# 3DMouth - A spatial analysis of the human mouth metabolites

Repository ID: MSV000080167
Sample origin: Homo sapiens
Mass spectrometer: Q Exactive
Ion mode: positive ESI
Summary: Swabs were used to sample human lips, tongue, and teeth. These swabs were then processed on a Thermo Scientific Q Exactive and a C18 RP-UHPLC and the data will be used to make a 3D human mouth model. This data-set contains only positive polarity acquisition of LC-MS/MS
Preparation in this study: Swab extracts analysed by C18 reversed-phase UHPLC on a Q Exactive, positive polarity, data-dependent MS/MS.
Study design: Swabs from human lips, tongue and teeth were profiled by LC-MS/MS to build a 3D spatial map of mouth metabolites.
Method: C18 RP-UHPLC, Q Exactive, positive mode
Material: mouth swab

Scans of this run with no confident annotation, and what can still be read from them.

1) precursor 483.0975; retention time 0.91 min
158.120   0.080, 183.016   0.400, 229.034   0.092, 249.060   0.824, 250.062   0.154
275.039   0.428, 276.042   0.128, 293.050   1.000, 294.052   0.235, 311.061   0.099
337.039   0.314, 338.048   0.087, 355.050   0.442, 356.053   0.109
Mass differences fit C6H10O4 to 337.039. Fragments with one fitting formula: 158.120 C8H16NO2+.

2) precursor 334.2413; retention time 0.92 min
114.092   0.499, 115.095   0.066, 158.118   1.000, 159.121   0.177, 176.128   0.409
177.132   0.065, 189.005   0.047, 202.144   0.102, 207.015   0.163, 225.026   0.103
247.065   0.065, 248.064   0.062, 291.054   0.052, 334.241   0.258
Tentative formulas, best first: C17H36NO3S+ (score 0.20, explains 56%); C20H32NO3+ (score 0.11, explains 44%).

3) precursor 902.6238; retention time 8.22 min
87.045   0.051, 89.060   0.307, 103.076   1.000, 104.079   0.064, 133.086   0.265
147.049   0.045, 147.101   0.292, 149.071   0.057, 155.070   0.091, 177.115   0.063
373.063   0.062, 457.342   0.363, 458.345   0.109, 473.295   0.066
Fragments with one fitting formula: 89.060 C4H9O2+, 87.045 C4H7O2+.

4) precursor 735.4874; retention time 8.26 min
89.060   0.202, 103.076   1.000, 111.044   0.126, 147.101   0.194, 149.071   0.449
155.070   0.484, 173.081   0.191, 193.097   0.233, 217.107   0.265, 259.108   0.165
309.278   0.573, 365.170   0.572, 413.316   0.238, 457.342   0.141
Fragments with one fitting formula: 89.060 C4H9O2+.

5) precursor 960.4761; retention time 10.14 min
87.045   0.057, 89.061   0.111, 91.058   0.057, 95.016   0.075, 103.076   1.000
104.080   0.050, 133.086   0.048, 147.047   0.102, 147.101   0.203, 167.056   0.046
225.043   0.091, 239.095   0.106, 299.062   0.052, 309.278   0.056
Fragments with one fitting formula: 89.061 C4H9O2+, 87.045 C4H7O2+.

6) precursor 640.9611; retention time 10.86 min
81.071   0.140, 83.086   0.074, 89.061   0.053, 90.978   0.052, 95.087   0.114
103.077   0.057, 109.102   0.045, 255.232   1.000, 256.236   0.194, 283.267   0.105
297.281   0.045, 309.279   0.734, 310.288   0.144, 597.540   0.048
Fragments with one fitting formula: 95.087 C7H11+, 89.061 C4H9O2+, 83.086 C6H11+, 81.071 C6H9+.
